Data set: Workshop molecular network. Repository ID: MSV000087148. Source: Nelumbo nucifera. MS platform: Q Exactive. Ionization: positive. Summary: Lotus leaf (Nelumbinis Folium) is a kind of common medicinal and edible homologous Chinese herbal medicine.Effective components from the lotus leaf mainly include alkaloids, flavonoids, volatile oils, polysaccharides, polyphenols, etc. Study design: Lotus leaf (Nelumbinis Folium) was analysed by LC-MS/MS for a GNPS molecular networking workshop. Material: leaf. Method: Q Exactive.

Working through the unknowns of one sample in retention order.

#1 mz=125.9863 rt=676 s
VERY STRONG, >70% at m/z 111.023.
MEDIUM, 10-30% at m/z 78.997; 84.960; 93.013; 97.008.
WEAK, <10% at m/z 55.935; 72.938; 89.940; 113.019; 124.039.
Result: Likely calcium adduct ion: CaC3H4NO2+.

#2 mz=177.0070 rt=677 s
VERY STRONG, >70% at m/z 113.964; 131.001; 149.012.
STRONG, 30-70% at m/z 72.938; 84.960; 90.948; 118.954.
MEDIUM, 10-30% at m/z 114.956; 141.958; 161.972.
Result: Likely inorganic or metal-containing ion.

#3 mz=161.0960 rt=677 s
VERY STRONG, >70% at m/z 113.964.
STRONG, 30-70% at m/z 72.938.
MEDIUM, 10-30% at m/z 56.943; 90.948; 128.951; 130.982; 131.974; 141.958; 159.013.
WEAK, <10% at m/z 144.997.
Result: Likely inorganic or metal-containing ion.

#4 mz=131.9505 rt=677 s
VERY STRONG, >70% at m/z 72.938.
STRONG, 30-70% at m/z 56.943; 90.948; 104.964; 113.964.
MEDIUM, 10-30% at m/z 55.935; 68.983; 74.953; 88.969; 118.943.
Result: Likely inorganic or metal-containing ion.

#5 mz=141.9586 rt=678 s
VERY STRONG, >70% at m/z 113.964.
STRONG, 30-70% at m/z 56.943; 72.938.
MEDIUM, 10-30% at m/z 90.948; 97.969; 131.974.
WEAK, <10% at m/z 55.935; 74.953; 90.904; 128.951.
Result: Likely inorganic or metal-containing ion.

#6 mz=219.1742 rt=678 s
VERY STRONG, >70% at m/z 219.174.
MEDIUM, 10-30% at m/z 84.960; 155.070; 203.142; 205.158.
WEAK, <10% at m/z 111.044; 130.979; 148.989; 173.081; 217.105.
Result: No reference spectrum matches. No confident formula.

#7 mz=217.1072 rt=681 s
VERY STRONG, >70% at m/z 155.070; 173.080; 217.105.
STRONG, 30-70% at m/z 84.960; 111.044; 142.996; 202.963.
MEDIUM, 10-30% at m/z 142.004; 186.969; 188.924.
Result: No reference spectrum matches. No confident formula. Fragments with one fitting formula: 111.044 C6H7O2+.

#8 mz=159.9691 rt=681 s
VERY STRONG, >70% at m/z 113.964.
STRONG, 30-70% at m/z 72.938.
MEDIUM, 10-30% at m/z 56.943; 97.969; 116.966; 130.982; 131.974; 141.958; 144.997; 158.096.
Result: Likely inorganic or metal-containing ion.

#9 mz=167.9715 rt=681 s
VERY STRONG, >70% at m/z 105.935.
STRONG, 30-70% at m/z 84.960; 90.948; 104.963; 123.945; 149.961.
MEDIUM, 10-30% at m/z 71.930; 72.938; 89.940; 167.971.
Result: Likely inorganic or metal-containing ion.

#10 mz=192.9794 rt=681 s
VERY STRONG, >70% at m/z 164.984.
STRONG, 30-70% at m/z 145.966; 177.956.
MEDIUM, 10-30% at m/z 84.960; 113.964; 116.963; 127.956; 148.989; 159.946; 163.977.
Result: Likely inorganic or metal-containing ion.

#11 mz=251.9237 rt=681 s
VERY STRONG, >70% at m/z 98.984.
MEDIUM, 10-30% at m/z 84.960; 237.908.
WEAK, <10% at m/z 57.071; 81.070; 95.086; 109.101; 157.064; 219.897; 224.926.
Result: Likely inorganic or metal-containing ion.

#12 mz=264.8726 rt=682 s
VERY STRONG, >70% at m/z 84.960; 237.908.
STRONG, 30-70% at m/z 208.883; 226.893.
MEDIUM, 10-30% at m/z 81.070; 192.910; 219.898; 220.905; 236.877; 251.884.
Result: Likely inorganic or metal-containing ion.

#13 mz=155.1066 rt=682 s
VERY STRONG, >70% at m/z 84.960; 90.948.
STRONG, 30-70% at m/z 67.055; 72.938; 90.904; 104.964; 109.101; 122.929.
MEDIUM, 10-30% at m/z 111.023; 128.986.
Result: Ion C9H15O2+, likely [M+H]+ of C9H14O2; structure open. Much of the strong signal is not assigned to this ion.

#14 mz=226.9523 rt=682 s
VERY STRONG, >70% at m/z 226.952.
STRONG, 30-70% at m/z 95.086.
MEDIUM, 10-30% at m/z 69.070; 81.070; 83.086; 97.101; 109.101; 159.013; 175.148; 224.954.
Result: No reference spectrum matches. No confident formula.

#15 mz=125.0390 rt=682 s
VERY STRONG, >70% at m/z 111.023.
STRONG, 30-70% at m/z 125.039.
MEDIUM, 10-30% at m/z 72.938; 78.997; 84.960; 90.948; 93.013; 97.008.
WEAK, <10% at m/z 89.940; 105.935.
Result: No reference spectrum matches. No confident formula. Mass differences fit C2H4 to 97.008, CH4O to 93.013, C2H6O to 78.997.

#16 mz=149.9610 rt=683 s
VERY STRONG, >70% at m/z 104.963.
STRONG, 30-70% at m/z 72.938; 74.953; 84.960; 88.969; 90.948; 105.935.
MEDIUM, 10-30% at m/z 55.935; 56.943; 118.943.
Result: Likely inorganic or metal-containing ion.

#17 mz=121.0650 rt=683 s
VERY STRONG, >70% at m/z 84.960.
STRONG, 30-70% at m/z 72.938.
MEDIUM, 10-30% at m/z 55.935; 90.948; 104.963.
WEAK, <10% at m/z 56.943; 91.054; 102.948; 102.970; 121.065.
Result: Ion formula probably C8H9O+. The call may need more than this one scan. Much of the strong signal is not assigned to this ion.

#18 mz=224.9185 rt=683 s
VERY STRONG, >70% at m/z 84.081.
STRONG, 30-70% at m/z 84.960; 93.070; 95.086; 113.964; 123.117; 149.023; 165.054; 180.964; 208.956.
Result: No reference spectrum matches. No confident formula.

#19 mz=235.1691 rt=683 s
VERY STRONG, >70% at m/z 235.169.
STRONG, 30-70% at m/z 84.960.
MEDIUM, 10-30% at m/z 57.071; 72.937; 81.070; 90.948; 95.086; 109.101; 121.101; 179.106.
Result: Ion formula C15H23O2+; adduct and structure open.

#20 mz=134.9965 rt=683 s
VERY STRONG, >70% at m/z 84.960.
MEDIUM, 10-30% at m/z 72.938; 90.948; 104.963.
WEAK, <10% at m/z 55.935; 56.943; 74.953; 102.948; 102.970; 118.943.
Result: Likely inorganic or metal-containing ion.

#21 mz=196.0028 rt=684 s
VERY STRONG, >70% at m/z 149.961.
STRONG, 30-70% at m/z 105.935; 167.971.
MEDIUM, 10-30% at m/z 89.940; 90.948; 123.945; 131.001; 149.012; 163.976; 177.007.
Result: Likely inorganic or metal-containing ion.

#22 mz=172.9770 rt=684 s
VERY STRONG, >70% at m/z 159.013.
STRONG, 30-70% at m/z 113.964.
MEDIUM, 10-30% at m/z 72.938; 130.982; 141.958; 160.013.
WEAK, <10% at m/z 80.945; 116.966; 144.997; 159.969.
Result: Likely inorganic or metal-containing ion.

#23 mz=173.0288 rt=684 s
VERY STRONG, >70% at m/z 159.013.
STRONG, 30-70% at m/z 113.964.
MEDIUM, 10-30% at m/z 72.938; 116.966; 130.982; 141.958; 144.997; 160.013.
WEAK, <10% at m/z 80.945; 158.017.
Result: Likely inorganic or metal-containing ion.

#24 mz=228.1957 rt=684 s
VERY STRONG, >70% at m/z 95.086 [C7H11+]; 109.101 [C8H13+].
STRONG, 30-70% at m/z 67.055 [C5H7+]; 69.070 [C5H9+]; 81.070 [C6H9+]; 83.086 [C6H11+]; 91.055 [C7H7+]; 159.013; 175.148 [C13H19+]; 200.918.
Result: Ion C13H26NO2+, likely [M+NH4]+ of C13H22O2; structure open.

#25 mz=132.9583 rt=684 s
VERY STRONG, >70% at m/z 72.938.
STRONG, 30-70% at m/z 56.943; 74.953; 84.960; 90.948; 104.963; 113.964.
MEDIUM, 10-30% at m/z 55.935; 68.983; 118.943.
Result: Likely inorganic or metal-containing ion.

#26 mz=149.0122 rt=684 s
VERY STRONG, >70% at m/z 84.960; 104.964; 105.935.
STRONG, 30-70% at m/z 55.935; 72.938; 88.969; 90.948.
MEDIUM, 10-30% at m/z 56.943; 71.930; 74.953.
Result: Likely inorganic or metal-containing ion.

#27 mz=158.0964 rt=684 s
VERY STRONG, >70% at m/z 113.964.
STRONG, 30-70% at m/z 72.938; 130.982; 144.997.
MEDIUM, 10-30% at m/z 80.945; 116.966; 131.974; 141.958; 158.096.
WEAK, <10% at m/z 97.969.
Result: Likely inorganic or metal-containing ion.

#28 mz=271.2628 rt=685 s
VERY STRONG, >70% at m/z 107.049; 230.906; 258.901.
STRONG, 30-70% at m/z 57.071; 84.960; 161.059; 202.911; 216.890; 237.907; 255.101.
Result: Ion C17H35O2+, likely [M+H]+ of C17H34O2; structure open. Much of the strong signal is not assigned to this ion.

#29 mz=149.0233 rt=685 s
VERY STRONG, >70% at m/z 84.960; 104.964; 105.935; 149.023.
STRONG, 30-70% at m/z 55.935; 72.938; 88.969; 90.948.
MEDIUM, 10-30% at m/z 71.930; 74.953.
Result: Ion formula C8H5O3+; adduct and structure open. May be an in-source fragment. Much of the strong signal is not assigned to this ion.

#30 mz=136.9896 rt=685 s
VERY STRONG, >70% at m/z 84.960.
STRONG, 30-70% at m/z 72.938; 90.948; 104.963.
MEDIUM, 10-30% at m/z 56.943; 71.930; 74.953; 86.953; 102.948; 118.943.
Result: Likely inorganic or metal-containing ion.
